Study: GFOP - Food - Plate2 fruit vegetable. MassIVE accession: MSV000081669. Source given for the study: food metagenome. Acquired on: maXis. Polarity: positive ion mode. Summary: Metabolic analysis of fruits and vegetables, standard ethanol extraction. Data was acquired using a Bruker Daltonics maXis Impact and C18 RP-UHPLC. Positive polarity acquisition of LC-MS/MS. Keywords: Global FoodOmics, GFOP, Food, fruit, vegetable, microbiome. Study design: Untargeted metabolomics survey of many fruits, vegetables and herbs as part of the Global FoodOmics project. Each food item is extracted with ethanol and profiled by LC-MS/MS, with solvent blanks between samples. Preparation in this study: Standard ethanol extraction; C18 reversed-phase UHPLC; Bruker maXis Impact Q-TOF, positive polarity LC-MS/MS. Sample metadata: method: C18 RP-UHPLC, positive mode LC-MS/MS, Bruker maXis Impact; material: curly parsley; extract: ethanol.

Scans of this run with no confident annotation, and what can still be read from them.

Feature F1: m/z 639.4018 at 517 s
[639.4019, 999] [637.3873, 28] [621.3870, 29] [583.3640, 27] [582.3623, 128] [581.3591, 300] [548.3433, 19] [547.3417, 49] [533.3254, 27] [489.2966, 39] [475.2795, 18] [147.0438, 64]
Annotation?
Likely formula C40H56O5 ([M+Na]+, ion C40H56NaO5+). Another ion of the same compound would help confirm this.
Peak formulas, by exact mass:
  639.4019: precursor
  581.3591: C37H50NaO4+ (C3H6O lost)
  489.2966: C30H42NaO4+ (C10H14O lost)
  475.2795: C29H40NaO4+ (C11H16O lost)
  147.0438: C9H7O2+

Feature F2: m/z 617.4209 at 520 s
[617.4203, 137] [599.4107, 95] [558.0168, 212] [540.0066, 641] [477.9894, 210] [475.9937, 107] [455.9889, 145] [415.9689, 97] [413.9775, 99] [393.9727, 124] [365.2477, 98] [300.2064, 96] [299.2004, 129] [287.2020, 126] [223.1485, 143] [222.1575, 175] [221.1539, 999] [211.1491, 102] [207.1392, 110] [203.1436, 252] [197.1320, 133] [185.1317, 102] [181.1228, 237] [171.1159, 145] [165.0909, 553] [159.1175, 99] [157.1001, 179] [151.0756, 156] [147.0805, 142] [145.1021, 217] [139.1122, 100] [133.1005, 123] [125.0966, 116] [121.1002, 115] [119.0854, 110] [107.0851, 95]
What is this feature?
Likely formula C40H56O5 ([M+H]+, ion C40H57O5+).
Peak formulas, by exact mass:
  617.4203: precursor
  599.4107: C40H55O4+ (H2O lost)
  365.2477: C25H33O2+
  299.2004: C20H27O2+
  287.2020: C19H27O2+
  223.1485: C17H19+
  221.1539: C14H21O2+
  211.1491: C16H19+
  203.1436: C14H19O+
  197.1320: C15H17+
  185.1317: C14H17+
  181.1228: C11H17O2+
  171.1159: C13H15+
  165.0909: C10H13O2+
  159.1175: C12H15+
  151.0756: C9H11O2+
  147.0805: C10H11O+
  145.1021: C11H13+
  139.1122: C9H15O+
  133.1005: C10H13+
  125.0966: C8H13O+
  121.1002: C9H13+
  119.0854: C9H11+
  107.0851: C8H11+

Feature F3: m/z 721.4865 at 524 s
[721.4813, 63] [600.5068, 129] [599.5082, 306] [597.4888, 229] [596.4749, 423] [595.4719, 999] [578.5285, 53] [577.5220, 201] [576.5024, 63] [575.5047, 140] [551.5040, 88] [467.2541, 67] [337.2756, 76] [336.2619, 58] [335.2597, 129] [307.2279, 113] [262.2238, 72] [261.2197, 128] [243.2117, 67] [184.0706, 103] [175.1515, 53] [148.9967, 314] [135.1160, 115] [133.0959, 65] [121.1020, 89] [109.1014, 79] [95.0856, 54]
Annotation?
Ion formula probably C39H70NaO10+. The call may need more than this one scan.
Peak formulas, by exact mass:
  721.4813: precursor
  595.4719: C37H64NaO4+ (C2H6O6 lost)
  575.5047: C37H67O4+ (C2H3NaO6 lost)
  551.5040: C35H67O4+ (C4H3NaO6 lost)
  335.2597: C21H35O3+
  307.2279: C19H31O3+
  261.2197: C16H30NaO+
  243.2117: C18H27+
  135.1160: C10H15+
  121.1020: C9H13+
  109.1014: C8H13+
  95.0856: C7H11+

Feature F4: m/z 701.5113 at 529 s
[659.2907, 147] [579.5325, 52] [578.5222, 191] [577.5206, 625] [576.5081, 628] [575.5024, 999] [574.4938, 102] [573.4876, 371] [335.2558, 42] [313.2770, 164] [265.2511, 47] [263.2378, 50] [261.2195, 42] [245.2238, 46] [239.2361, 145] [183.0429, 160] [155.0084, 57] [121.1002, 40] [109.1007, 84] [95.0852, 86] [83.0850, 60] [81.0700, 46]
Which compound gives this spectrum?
[M+H]+ of C39H73O8P; a weak lead is CCCCCC=CCC=CCCCCCCCC(=O)OCC(COP(=O)(O)OCC)OC(=O)CCCCCCCCCCCCCCC or something close to it.
Peak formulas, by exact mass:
  579.5325: C37H71O4+ (C2H3O4P lost)
  577.5206: C37H69O4+ (C2H5O4P lost)
  575.5024: C37H67O4+ (C2H7O4P lost)
  573.4876: C37H65O4+ (C2H9O4P lost)
  263.2378: C18H31O+
  239.2361: C16H31O+
  121.1002: C9H13+
  109.1007: C8H13+
  95.0852: C7H11+
  83.0850: C6H11+
  81.0700: C6H9+
Chance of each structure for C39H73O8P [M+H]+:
  1-palmitoyl-2-linoleoyl-glycero-3-phosphoethanol, CCCCCC=CCC=CCCCCCCCC(=O)OC(COC(=O)CCCCCCCCCCCCCCC)COP(=O)(O)OCC, p=30%
  CCCCCC=CCC=CCCCCCCCC(=O)OCC(COP(=O)(O)OCC)OC(=O)CCCCCCCCCCCCCCC, p=14%
  CCCCCC=CCCCCCCCC(=O)OCC(COP(=O)(O)OCC)OC(=O)CCCCCCCC=CCCCCCCCCC, p=6%
  CCCCCCCC=CCCCCCCCC(=O)OCC(COP(=O)(O)OCC)OC(=O)CCCCCCCC=CCCCCCCC, p=5%
  not listed, p=45%

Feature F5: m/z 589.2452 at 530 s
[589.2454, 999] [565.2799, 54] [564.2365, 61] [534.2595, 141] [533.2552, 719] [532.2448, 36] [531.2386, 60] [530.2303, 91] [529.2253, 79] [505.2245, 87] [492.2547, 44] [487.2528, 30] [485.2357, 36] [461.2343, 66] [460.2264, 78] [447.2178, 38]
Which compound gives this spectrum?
Losses from the precursor: C2H4O2 to 529.2253. Tentative formulas, best first: C22H41N2O16+ (score 0.28, explains 82%); C29H42NaO9S+ (score 0.11, explains 85%). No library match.

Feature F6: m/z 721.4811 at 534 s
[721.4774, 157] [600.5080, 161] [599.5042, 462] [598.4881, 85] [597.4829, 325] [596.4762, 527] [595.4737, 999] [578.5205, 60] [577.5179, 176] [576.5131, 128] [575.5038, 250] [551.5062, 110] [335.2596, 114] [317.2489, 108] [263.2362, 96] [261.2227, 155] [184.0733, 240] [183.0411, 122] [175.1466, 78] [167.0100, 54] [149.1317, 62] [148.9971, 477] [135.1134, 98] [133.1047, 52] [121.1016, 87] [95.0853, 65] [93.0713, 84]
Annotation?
The ion is C39H71NaO8P+. Class: Glycerophospholipids.
Peak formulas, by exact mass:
  721.4774: precursor
  597.4829: C37H66NaO4+ (C2H5O4P lost)
  576.5131: C37H68O4+•
  335.2596: C21H35O3+
  317.2489: C21H33O2+
  263.2362: C18H31O+
  184.0733: C9H12O4+•
  149.1317: C11H17+
  148.9971: C2H7NaO4P+
  121.1016: C9H13+
  95.0853: C7H11+

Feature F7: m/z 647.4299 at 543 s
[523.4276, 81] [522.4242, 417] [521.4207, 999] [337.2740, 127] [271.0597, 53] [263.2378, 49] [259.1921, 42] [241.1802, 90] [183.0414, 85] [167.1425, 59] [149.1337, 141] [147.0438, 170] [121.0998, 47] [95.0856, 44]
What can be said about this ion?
Likely formula C34H63O9P ([M+H]+, ion C34H64O9P+).
Peak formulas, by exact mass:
  521.4207: C32H57O5+ (C2H7O4P lost)
  337.2740: C21H37O3+
  263.2378: C18H31O+
  241.1802: C14H25O3+
  183.0414: C5H12O5P+
  167.1425: C11H19O+
  147.0438: C9H7O2+
  95.0856: C7H11+
Chance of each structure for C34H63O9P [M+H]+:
  CCCCCC=CCC=CCCCCCCCC(=O)OC(COC(=O)CCCCCCCCCCO)COP(=O)(O)OCC (in silico), p=11%
  CCCCCC=CCC=CCCCCCCCC(=O)OCC(COP(=O)(O)OCC)OC(=O)CCCCCCCCCCO (in silico), p=5%
  not listed, p=84%

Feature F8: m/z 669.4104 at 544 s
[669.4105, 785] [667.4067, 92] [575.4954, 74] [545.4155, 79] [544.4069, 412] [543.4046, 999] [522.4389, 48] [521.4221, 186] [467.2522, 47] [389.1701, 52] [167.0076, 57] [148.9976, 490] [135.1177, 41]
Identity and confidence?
Likely formula C34H63O9P ([M+Na]+, ion C34H63NaO9P+). Another ion of the same compound would help confirm this.
Peak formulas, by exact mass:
  545.4155: C32H58NaO5+ (C2H5O4P lost)
  521.4221: C32H57O5+ (C2H6NaO4P lost)
  467.2522: C23H41NaO6P+
  389.1701: C16H31NaO7P+
  167.0076: C2H9NaO5P+
  148.9976: C2H7NaO4P+
  135.1177: C10H15+

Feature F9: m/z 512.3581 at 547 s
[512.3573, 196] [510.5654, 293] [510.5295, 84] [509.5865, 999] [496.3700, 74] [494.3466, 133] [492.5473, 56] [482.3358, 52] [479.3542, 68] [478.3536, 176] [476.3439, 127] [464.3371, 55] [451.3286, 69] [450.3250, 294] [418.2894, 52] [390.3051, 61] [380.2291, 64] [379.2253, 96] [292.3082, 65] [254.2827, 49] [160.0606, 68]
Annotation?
Ion formula probably C28H50NO7+. A better scan would help confirm this. Much of the strong signal is not assigned to this ion.

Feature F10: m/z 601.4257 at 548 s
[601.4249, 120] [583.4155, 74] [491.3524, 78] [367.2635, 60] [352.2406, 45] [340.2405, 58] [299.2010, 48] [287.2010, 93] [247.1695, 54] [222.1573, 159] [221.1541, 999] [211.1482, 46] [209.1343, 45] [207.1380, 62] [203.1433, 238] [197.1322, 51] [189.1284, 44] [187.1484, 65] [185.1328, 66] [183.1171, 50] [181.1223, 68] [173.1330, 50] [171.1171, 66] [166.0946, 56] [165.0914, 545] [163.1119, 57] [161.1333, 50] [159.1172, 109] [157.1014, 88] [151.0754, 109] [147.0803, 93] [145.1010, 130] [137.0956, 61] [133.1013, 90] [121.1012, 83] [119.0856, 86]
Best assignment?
Ion formula probably C40H57O4+.
Peak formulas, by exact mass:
  601.4249: precursor
  583.4155: C40H55O3+ (H2O lost)
  491.3524: C33H47O3+ (C7H10O lost)
  367.2635: C25H35O2+
  299.2010: C20H27O2+
  287.2010: C19H27O2+
  247.1695: C16H23O2+
  221.1541: C14H21O2+
  211.1482: C16H19+
  207.1380: C13H19O2+
  203.1433: C14H19O+
  197.1322: C15H17+
  187.1484: C14H19+
  185.1328: C14H17+
  183.1171: C14H15+
  181.1223: C11H17O2+
  173.1330: C13H17+
  171.1171: C13H15+
  165.0914: C10H13O2+
  163.1119: C11H15O+
  161.1333: C12H17+
  159.1172: C12H15+
  157.1014: C12H13+
  151.0754: C9H11O2+
  147.0803: C10H11O+
  145.1010: C11H13+
  137.0956: C9H13O+
  133.1013: C10H13+
  121.1012: C9H13+
  119.0856: C9H11+

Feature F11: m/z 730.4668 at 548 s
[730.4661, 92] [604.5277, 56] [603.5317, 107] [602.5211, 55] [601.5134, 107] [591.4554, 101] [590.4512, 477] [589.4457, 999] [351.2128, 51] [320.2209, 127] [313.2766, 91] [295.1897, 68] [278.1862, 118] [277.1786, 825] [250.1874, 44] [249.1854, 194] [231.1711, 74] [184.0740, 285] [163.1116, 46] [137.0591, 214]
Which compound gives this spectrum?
Ion formula probably C38H69NO10P+. Class: Glycerophospholipids. A better scan would help confirm this.
Peak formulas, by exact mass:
  730.4661: precursor
  589.4457: C36H61O6+ (C2H8NO4P lost)
  320.2209: C19H30NO3+
  295.1897: C17H27O4+
  278.1862: C17H26O3+•
  277.1786: C17H25O3+
  249.1854: C16H25O2+
  184.0740: C5H15NO4P+
  163.1116: C11H15O+
  137.0591: C8H9O2+

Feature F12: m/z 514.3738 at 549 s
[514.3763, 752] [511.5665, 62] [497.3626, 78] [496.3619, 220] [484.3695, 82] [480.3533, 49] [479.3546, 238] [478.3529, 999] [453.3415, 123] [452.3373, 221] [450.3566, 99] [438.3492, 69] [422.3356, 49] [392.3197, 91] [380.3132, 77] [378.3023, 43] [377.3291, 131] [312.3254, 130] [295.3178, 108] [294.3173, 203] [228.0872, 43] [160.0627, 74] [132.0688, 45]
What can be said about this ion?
Losses from the precursor: H2O to 496.3619, 2 H2O to 478.3529. Formula: undetermined. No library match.

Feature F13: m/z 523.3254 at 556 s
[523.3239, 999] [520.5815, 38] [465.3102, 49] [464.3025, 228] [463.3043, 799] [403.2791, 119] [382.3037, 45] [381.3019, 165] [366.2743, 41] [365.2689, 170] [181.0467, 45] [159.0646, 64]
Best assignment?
[M+Na]+ of C27H48O8; a weak lead is 2,3-diacetyloxypropyl 12-acetyloxyoctadecanoate, CCCCCCC(CCCCCCCCCCC(=O)OCC(COC(C)=O)OC(C)=O)OC(C)=O or something close to it.
Peak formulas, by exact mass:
  523.3239: precursor
  365.2689: C22H37O4+ (C5H11NaO4 lost)
  181.0467: C7H10NaO4+
  159.0646: C7H11O4+
Chance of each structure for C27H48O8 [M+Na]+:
  2,3-diacetyloxypropyl 12-acetyloxyoctadecanoate, CCCCCCC(CCCCCCCCCCC(=O)OCC(COC(C)=O)OC(C)=O)OC(C)=O, p=37%
  1,3-diacetyloxypropan-2-yl 12-acetyloxyoctadecanoate, CCCCCCC(CCCCCCCCCCC(=O)OC(COC(C)=O)COC(C)=O)OC(C)=O, p=7%
  CCCCCCCC(CCCCCCCCCC(=O)OCC(COC(C)=O)OC(C)=O)OC(C)=O, p=6%
  2,3-diacetyloxypropyl 3-acetyloxyoctadecanoate, CCCCCCCCCCCCCCCC(CC(=O)OCC(COC(C)=O)OC(C)=O)OC(C)=O, p=3%
  not listed, p=47%

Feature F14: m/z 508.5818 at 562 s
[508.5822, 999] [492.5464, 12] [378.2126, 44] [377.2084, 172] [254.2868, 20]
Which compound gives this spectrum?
Ion formula probably C35H74N+.

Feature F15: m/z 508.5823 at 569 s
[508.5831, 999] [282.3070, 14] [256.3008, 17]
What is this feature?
The ion is C35H74N+. A better scan would help confirm this.
Peak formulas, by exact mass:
  508.5831: precursor
  256.3008: C17H38N+
Chance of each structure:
  N-heptadecyl-N-methylheptadecan-1-amine, CCCCCCCCCCCCCCCCCN(C)CCCCCCCCCCCCCCCCC as [M+H]+, p=10%
  heptadecyl-hexadecyl-dimethylazanium, CCCCCCCCCCCCCCCCC[N+](C)(C)CCCCCCCCCCCCCCCC as [M]+, p=5%
  N-heptadecan-2-yloctadecan-1-amine, CCCCCCCCCCCCCCCCCCNC(C)CCCCCCCCCCCCCCC as [M+H]+, p=4%
  not listed, p=81%

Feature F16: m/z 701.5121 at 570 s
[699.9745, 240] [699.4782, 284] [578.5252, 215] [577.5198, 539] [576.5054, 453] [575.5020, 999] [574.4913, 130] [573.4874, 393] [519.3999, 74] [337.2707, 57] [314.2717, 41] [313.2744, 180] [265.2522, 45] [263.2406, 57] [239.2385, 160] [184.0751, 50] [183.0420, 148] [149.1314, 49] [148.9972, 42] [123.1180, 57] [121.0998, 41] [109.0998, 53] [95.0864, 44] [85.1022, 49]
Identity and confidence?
[M+H]+ of C39H73O8P; a weak lead is CCCCCC=CCC=CCCCCCCCC(=O)OCC(COP(=O)(O)OCC)OC(=O)CCCCCCCCCCCCCCC or something close to it. Class: Glycerophospholipids.
Peak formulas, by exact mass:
  577.5198: C37H69O4+ (C2H5O4P lost)
  575.5020: C37H67O4+ (C2H7O4P lost)
  573.4874: C37H65O4+ (C2H9O4P lost)
  313.2744: C19H37O3+
  265.2522: C18H33O+
  183.0420: C5H12O5P+
  95.0864: C7H11+
Chance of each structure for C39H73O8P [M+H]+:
  1-palmitoyl-2-linoleoyl-glycero-3-phosphoethanol, CCCCCC=CCC=CCCCCCCCC(=O)OC(COC(=O)CCCCCCCCCCCCCCC)COP(=O)(O)OCC, p=30%
  CCCCCC=CCC=CCCCCCCCC(=O)OCC(COP(=O)(O)OCC)OC(=O)CCCCCCCCCCCCCCC, p=14%
  CCCCCC=CCCCCCCCC(=O)OCC(COP(=O)(O)OCC)OC(=O)CCCCCCCC=CCCCCCCCCC, p=6%
  CCCCCCCC=CCCCCCCCC(=O)OCC(COP(=O)(O)OCC)OC(=O)CCCCCCCC=CCCCCCCC, p=5%
  not listed, p=45%
